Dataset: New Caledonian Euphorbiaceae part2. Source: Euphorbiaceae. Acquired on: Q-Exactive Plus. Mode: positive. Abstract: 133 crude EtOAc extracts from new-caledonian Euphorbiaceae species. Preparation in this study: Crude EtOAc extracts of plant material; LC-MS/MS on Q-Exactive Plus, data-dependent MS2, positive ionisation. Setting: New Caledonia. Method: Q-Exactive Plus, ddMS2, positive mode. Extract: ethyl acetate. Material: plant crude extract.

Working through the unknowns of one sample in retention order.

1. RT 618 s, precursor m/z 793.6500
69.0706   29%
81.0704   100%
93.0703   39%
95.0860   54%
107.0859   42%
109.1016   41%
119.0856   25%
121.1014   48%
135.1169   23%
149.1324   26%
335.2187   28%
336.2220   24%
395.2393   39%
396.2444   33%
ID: Low-mass fragments fit 149.1324 C11H17+, 119.0856 C9H11+, 109.1016 C8H13+, 107.0859 C8H11+, 95.0860 C7H11+, 93.0703 C7H9+, 81.0704 C6H9+, 69.0706 C5H9+. No formula scored well. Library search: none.

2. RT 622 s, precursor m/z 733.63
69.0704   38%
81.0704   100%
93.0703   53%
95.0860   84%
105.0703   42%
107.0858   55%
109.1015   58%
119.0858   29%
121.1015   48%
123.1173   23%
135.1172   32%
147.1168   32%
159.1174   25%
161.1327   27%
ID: Low-mass fragments fit 161.1327 C12H17+, 159.1174 C12H15+, 123.1173 C9H15+, 119.0858 C9H11+, 109.1015 C8H13+, 107.0858 C8H11+, 105.0703 C8H9+, 95.0860 C7H11+, 93.0703 C7H9+, 81.0704 C6H9+, 69.0704 C5H9+. No formula scored well. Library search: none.

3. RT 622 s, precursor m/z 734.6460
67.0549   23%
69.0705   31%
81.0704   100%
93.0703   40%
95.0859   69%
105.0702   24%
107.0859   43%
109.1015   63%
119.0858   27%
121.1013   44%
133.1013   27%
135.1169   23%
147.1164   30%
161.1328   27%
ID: Low-mass fragments fit 161.1328 C12H17+, 119.0858 C9H11+, 109.1015 C8H13+, 107.0859 C8H11+, 105.0702 C8H9+, 95.0859 C7H11+, 93.0703 C7H9+, 81.0704 C6H9+, 69.0705 C5H9+, 67.0549 C5H7+. No formula scored well. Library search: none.

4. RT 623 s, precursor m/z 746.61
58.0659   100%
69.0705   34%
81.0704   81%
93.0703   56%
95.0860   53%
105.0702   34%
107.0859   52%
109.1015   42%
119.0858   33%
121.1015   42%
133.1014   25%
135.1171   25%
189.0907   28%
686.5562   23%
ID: Low-mass fragments fit 119.0858 C9H11+, 109.1015 C8H13+, 107.0859 C8H11+, 105.0702 C8H9+, 95.0860 C7H11+, 93.0703 C7H9+, 81.0704 C6H9+, 69.0705 C5H9+, 58.0659 C3H8N+. No formula scored well. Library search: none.

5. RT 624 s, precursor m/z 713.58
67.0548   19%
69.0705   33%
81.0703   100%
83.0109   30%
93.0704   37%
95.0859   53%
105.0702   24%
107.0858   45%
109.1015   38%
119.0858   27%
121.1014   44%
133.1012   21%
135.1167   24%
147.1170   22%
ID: Low-mass fragments fit 119.0858 C9H11+, 109.1015 C8H13+, 107.0858 C8H11+, 105.0702 C8H9+, 95.0859 C7H11+, 93.0704 C7H9+, 81.0703 C6H9+, 69.0705 C5H9+, 67.0548 C5H7+. No formula scored well. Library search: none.

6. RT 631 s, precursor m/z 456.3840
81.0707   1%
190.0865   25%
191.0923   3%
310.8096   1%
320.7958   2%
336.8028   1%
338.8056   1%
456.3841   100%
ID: No formula scored well. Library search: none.

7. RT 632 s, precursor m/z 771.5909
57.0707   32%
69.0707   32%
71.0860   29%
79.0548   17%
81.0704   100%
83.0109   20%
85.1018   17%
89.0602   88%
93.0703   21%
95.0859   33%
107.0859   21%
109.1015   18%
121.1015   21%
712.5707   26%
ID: Low-mass fragments fit 109.1015 C8H13+, 107.0859 C8H11+, 95.0859 C7H11+, 93.0703 C7H9+, 89.0602 C4H9O2+, 85.1018 C6H13+, 81.0704 C6H9+, 79.0548 C6H7+, 71.0860 C5H11+, 69.0707 C5H9+, 57.0707 C4H9+. Often a marker: 89.0602 (polyethylene glycol unit); isomers are possible. No formula scored well. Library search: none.

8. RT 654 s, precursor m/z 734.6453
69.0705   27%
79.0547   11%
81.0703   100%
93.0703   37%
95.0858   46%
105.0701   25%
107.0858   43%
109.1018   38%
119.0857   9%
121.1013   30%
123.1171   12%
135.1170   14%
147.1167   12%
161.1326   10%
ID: Low-mass fragments fit 161.1326 C12H17+, 123.1171 C9H15+, 119.0857 C9H11+, 109.1018 C8H13+, 107.0858 C8H11+, 105.0701 C8H9+, 95.0858 C7H11+, 93.0703 C7H9+, 81.0703 C6H9+, 79.0547 C6H7+, 69.0705 C5H9+. No formula scored well. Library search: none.

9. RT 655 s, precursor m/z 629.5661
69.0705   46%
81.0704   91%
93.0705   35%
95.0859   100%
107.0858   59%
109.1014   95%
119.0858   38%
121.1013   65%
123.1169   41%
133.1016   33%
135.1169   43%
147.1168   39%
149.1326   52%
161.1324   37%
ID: Low-mass fragments fit 161.1324 C12H17+, 149.1326 C11H17+, 123.1169 C9H15+, 119.0858 C9H11+, 109.1014 C8H13+, 107.0858 C8H11+, 95.0859 C7H11+, 93.0705 C7H9+, 81.0704 C6H9+, 69.0705 C5H9+. No formula scored well. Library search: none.

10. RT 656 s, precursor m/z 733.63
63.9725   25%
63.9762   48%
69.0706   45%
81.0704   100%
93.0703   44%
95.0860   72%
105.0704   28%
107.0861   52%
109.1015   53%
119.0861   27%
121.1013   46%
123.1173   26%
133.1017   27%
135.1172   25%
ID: Low-mass fragments fit 123.1173 C9H15+, 119.0861 C9H11+, 109.1015 C8H13+, 107.0861 C8H11+, 105.0704 C8H9+, 95.0860 C7H11+, 93.0703 C7H9+, 81.0704 C6H9+, 69.0706 C5H9+. No formula scored well. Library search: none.

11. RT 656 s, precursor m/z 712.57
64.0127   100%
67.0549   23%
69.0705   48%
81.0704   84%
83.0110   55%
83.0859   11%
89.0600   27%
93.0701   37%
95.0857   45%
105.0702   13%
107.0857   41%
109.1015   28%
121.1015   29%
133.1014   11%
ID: Low-mass fragments fit 109.1015 C8H13+, 107.0857 C8H11+, 105.0702 C8H9+, 95.0857 C7H11+, 93.0701 C7H9+, 89.0600 C4H9O2+, 83.0859 C6H11+, 81.0704 C6H9+, 69.0705 C5H9+, 67.0549 C5H7+. Often a marker: 89.0600 (polyethylene glycol unit); isomers are possible. No formula scored well. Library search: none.

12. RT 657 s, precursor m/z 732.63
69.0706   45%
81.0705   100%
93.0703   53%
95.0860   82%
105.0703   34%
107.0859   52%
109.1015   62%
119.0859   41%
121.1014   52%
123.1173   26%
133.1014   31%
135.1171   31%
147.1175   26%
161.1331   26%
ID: Low-mass fragments fit 161.1331 C12H17+, 123.1173 C9H15+, 119.0859 C9H11+, 109.1015 C8H13+, 107.0859 C8H11+, 105.0703 C8H9+, 95.0860 C7H11+, 93.0703 C7H9+, 81.0705 C6H9+, 69.0706 C5H9+. No formula scored well. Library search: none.
